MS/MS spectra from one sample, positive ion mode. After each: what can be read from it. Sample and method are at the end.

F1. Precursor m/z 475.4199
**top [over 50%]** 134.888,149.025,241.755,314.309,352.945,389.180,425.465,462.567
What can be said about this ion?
Ion formula probably C31H55O3+. This scan alone may not settle the call. It comes off at 4078 s.

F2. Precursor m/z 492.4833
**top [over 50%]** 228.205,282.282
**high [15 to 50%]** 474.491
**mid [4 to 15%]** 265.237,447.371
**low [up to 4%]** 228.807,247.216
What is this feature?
Tentatively the lipid Cer 32:1;O2 (C32H63NO3, [M+H-H2O]+). Estimated probability 0.60. It comes off at 3986 s.
Peak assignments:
- 282.282 = C18H36NO+

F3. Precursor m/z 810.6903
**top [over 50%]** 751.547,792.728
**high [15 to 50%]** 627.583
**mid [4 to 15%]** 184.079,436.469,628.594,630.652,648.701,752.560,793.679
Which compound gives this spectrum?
Ion formula probably C48H92NO8+. This scan alone may not settle the call. Some main peaks are unassigned, so the spectrum may be mixed. It comes off at 4052 s.

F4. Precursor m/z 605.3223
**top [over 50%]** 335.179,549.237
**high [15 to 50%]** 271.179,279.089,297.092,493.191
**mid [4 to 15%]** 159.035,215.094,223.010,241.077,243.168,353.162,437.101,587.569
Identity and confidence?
[M+H]+ of C33H50O6P2, probably Bis (2,4-di-tert-butylphenyl) pentaerythritol diphosphite, CC(C)(C)c1ccc(OP2OCC3(CO2)COP(Oc2ccc(C(C)(C)C)cc2C(C)(C)C)OC3)c(C(C)(C)C)c1. This scan alone may not settle the call. Estimated probability 0.73. It comes off at 4026 s.
Peak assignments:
- 159.035 = C3H13O3P2+
- 241.077 = C8H19O4P2+
- 493.191 = C25H35O6P2+
Candidates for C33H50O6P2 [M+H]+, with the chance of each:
- 0.73 Bis (2,4-di-tert-butylphenyl) pentaerythritol diphosphite, CC(C)(C)c1ccc(OP2OCC3(CO2)COP(Oc2ccc(C(C)(C)C)cc2C(C)(C)C)OC3)c(C(C)(C)C)c1
- 0.27 not listed

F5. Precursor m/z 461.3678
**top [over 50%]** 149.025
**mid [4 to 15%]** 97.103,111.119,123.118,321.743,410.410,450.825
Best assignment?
Ion C29H49O4+, likely [M+H]+ of C29H48O4; structure open. Estimated probability 0.87. It comes off at 4070 s.
Peak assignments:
- 97.103 = C7H13+
- 111.119 = C8H15+
- 123.118 = C9H15+
- 149.025 = C8H5O3+
Candidates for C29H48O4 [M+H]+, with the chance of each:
- 0.19 1-O-decyl 2-O-undecyl benzene-1,2-dicarboxylate, CCCCCCCCCCCOC(=O)c1ccccc1C(=O)OCCCCCCCCCC
- 0.07 2-henicosoxycarbonylbenzoic acid, CCCCCCCCCCCCCCCCCCCCCOC(=O)c1ccccc1C(=O)O
- 0.03 1-O-decyl 2-O-(9-methyldecyl) benzene-1,2-dicarboxylate, CCCCCCCCCCOC(=O)c1ccccc1C(=O)OCCCCCCCCC(C)C
- 0.71 not listed

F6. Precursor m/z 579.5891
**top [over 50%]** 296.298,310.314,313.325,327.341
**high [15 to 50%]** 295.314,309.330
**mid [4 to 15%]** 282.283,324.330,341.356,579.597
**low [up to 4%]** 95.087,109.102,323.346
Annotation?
Tentatively N-[2-(heptadecanoylamino)ethyl]octadecanamide, CCCCCCCCCCCCCCCCCC(=O)NCCNC(=O)CCCCCCCCCCCCCCCC or a related isomer (C37H74N2O2, [M+H]+). Estimated probability 0.66. It comes off at 4049 s.
Peak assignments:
- 282.283 = C18H36NO+
- 295.314 = C19H39N2+
- 296.298 = C19H38NO+
- 309.330 = C20H41N2+
- 310.314 = C20H40NO+
- 313.325 = C19H41N2O+
- 324.330 = C21H42NO+
- 327.341 = C20H43N2O+
- 341.356 = C21H45N2O+
Candidates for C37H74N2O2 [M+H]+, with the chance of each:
- 0.66 N-[2-(heptadecanoylamino)ethyl]octadecanamide, CCCCCCCCCCCCCCCCCC(=O)NCCNC(=O)CCCCCCCCCCCCCCCC
- 0.34 not listed

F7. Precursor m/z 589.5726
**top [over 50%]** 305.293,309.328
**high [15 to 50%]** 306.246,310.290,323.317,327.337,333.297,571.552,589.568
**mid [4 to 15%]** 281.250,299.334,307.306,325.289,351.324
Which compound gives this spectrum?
Ion C38H73N2O2+, likely [M+H]+ of C38H72N2O2; structure open. This scan alone may not settle the call. Estimated probability 0.88. It comes off at 3993 s.
Peak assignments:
- 281.250 = C18H33O2+
- 299.334 = C20H43O+
- 306.246 = C19H32NO2+
- 307.306 = C21H39O+
- 309.328 = C20H41N2+
- 325.289 = C19H37N2O2+
- 327.337 = C20H43N2O+
- 333.297 = C21H37N2O+
- 589.568 = precursor
Candidates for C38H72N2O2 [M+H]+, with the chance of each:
- 0.17 CCCCCC=CCC=CCCCCCCCC(=O)NCCNC(=O)CCCCCCCCCCCCCCCCC (in silico)
- 0.83 not listed

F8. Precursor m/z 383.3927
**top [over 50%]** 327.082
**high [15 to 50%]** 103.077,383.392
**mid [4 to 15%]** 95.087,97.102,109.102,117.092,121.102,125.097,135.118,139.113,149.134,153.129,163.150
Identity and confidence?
Ion C25H51O2+, likely [M+H]+ of C25H50O2; structure open. It comes off at 3986 s.

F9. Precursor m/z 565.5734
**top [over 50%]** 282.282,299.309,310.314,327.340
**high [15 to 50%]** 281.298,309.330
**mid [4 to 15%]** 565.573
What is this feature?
Likely N-[2-(hexadecanoylamino)ethyl]octadecanamide, CCCCCCCCCCCCCCCCCC(=O)NCCNC(=O)CCCCCCCCCCCCCCC or a close isomer (C36H72N2O2, [M+H]+). Estimated probability 0.73. It comes off at 4035 s.
Peak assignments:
- 281.298 = C18H37N2+
- 282.282 = C18H36NO+
- 299.309 = C18H39N2O+
- 309.330 = C20H41N2+
- 310.314 = C20H40NO+
- 327.340 = C20H43N2O+
- 565.573 = precursor
Candidates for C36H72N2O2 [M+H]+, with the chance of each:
- 0.73 N-[2-(hexadecanoylamino)ethyl]octadecanamide, CCCCCCCCCCCCCCCCCC(=O)NCCNC(=O)CCCCCCCCCCCCCCC
- 0.27 not listed

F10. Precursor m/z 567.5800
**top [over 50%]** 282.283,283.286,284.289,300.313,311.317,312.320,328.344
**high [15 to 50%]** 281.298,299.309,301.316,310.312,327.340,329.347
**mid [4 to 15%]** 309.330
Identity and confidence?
Ion formula probably C36H73N2O2+. What was isolated is the M+2 isotope of that ion. It comes off at 4011 s.

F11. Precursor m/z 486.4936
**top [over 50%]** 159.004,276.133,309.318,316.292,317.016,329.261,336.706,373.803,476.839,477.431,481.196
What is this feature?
Ion formula probably C30H64NO3+. This scan alone may not settle the call. It comes off at 4050 s.

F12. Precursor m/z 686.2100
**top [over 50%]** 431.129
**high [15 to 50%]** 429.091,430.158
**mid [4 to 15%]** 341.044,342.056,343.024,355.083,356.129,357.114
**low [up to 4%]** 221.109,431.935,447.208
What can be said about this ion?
Reads as siloxane background ion. This scan alone may not settle the call. Estimated probability 0.93. It comes off at 4025 s.

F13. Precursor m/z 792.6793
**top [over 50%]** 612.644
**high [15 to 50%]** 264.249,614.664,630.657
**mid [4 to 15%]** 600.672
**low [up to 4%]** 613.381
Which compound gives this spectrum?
Probably HexCer 42:2;O2, C48H91NO8, as [M+H-H2O]+. This scan alone may not settle the call. Estimated probability 0.76. It comes off at 4057 s.
Peak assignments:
- 612.644 = C43H82N+
- 614.664 = C43H84N+
- 630.657 = C43H84NO+

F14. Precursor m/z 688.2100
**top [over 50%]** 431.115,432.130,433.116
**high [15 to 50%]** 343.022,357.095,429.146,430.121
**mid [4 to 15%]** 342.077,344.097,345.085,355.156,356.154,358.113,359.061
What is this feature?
Formula candidates: C29H38NO18+ (95% of fragment height). It comes off at 4033 s.

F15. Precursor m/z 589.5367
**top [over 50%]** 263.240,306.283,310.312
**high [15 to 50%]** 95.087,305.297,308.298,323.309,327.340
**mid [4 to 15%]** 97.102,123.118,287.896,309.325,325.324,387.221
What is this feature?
Formula candidates: C37H69N2O3+ (75% of fragment height). Low-mass fragments fit 97.102 C7H13+. It comes off at 4075 s.

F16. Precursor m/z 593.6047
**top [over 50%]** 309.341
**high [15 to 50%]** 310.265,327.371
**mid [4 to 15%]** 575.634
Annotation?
Likely CCCCCCCCCCCCCCCCCC(=O)NCCNC(=O)CCCCCCCCCCCCCCCCC or a close isomer (C38H76N2O2, [M+H]+). Likely class: Fatty Acyls. This scan alone may not settle the call. Estimated probability 0.71. It comes off at 3997 s.
Candidates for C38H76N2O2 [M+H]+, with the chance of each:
- 0.71 CCCCCCCCCCCCCCCCCC(=O)NCCNC(=O)CCCCCCCCCCCCCCCCC
- 0.29 not listed

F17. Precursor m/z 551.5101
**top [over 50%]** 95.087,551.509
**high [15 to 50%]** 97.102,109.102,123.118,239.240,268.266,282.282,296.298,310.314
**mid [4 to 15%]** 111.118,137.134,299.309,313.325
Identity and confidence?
The ion is C35H67O4+. Likely class: Glycerolipids. Estimated probability 1.00. It comes off at 4045 s.
Peak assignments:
- 95.087 = C7H11+
- 97.102 = C7H13+
- 109.102 = C8H13+
- 111.118 = C8H15+
- 123.118 = C9H15+
- 137.134 = C10H17+
- 239.240 = C16H31O+
- 551.509 = precursor

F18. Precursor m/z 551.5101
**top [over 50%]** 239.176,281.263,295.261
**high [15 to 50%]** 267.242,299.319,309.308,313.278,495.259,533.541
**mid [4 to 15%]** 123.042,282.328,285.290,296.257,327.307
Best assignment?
The ion is C35H67O4+. This scan alone may not settle the call. Some main peaks are unassigned, so the spectrum may be mixed. It comes off at 4045 s.

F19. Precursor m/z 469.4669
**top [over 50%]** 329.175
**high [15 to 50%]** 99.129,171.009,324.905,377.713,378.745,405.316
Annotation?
Ion formula probably C30H61O3+. This scan alone may not settle the call. It comes off at 4048 s.

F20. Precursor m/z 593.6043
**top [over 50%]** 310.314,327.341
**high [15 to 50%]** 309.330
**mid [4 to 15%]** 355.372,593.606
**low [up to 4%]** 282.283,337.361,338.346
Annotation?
Likely CCCCCCCCCCCCCCCCCC(=O)NCCNC(=O)CCCCCCCCCCCCCCCCC or a close isomer (C38H76N2O2, [M+H]+). Estimated probability 0.75. It comes off at 4063 s.
Peak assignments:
- 309.330 = C20H41N2+
- 310.314 = C20H40NO+
- 327.341 = C20H43N2O+
- 355.372 = C22H47N2O+
- 593.606 = precursor
Candidates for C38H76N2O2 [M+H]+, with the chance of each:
- 0.75 CCCCCCCCCCCCCCCCCC(=O)NCCNC(=O)CCCCCCCCCCCCCCCCC
- 0.25 not listed

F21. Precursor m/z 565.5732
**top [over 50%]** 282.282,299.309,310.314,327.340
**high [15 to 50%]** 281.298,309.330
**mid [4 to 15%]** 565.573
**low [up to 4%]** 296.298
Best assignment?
Likely N-[2-(hexadecanoylamino)ethyl]octadecanamide, CCCCCCCCCCCCCCCCCC(=O)NCCNC(=O)CCCCCCCCCCCCCCC or a close isomer (C36H72N2O2, [M+H]+). Estimated probability 0.73. It comes off at 3975 s.
Peak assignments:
- 281.298 = C18H37N2+
- 282.282 = C18H36NO+
- 299.309 = C18H39N2O+
- 309.330 = C20H41N2+
- 310.314 = C20H40NO+
- 327.340 = C20H43N2O+
- 565.573 = precursor
Candidates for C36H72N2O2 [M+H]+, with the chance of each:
- 0.73 N-[2-(hexadecanoylamino)ethyl]octadecanamide, CCCCCCCCCCCCCCCCCC(=O)NCCNC(=O)CCCCCCCCCCCCCCC
- 0.27 not listed

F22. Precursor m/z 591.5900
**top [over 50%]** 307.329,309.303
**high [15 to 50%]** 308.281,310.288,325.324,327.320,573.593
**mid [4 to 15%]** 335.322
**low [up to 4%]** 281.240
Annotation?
Tentatively N-[2-[[(Z)-octadec-9-enoyl]amino]ethyl]octadecanamide, CCCCCCCCC=CCCCCCCCC(=O)NCCNC(=O)CCCCCCCCCCCCCCCCC or a related isomer (C38H74N2O2, [M+H]+). This scan alone may not settle the call. Estimated probability 0.58. It comes off at 4034 s.
Peak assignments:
- 325.324 = C20H41N2O+
Candidates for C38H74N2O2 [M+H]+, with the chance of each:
- 0.58 N-[2-[[(Z)-octadec-9-enoyl]amino]ethyl]octadecanamide, CCCCCCCCC=CCCCCCCCC(=O)NCCNC(=O)CCCCCCCCCCCCCCCCC
- 0.42 not listed

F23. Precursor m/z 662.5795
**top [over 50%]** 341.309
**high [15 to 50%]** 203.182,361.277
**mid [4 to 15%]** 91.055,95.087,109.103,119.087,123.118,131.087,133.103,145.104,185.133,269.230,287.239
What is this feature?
Ion formula probably C41H76NO5+. It comes off at 4069 s.
Peak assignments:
- 91.055 = C7H7+
- 95.087 = C7H11+
- 109.103 = C8H13+
- 119.087 = C9H11+
- 123.118 = C9H15+
- 131.087 = C10H11+
- 133.103 = C10H13+
- 145.104 = C11H13+
- 185.133 = C14H17+
- 203.182 = C15H23+
- 269.230 = C20H29+
- 287.239 = C20H31O+
- 341.309 = C21H41O3+
- 361.277 = C23H37O3+

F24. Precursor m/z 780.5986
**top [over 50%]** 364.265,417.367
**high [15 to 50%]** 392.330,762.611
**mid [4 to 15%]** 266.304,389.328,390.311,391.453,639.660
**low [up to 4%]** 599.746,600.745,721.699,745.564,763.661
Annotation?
Ion formula probably C45H83NO7P+. Estimated probability 0.75. It comes off at 4016 s.
Peak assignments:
- 392.330 = C21H47NO3P+

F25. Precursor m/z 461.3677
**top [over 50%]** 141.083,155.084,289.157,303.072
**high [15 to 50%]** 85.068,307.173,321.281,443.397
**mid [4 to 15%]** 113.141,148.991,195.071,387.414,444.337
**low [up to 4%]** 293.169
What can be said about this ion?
Ion formula probably C29H49O4+. This scan alone may not settle the call. Some main peaks are unassigned, so the spectrum may be mixed. It comes off at 3998 s.

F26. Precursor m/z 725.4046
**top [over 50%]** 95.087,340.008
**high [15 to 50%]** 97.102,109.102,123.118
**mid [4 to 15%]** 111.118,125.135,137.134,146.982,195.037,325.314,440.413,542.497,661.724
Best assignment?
Low-mass fragments fit 125.135 C9H17+, 111.118 C8H15+, 97.102 C7H13+. It comes off at 4067 s.

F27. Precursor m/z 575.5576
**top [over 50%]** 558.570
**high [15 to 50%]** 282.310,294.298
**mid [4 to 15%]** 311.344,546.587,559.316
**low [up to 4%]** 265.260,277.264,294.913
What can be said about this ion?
The ion is C37H71N2O2+. This scan alone may not settle the call. Some main peaks are unassigned, so the spectrum may be mixed. It comes off at 3996 s.

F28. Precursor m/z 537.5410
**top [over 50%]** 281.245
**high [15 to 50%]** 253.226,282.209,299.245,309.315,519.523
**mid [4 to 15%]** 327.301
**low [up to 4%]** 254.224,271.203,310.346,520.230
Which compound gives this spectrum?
The ion is C34H69N2O2+. This scan alone may not settle the call. Some main peaks are unassigned, so the spectrum may be mixed. It comes off at 4061 s.

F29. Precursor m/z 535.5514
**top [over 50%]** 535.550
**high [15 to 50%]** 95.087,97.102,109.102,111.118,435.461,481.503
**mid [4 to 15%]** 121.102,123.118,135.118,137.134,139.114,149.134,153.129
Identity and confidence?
Formula candidates: C36H71O2+ (100% of fragment height). Under C36H71O2+: assigned ions: 481.503 C32H65O2+, 435.461 C30H59O+, 153.129 C10H17O+, 149.134 C11H17+, 139.114 C9H15O+, 137.134 C10H17+, 135.118 C10H15+, 123.118 C9H15+, 121.102 C9H13+, 111.118 C8H15+, 109.102 C8H13+, 97.102 C7H13+, 95.087 C7H11+. It comes off at 4040 s.

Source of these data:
Sample origin: Mus musculus
Acquired on: LTQ Orbitrap Velos
Preparation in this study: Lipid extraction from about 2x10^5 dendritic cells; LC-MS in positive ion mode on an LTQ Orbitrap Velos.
Material: dendritic cells
Time: 12 h
Treatment: West Nile virus wild type (WNV-NY)
Method: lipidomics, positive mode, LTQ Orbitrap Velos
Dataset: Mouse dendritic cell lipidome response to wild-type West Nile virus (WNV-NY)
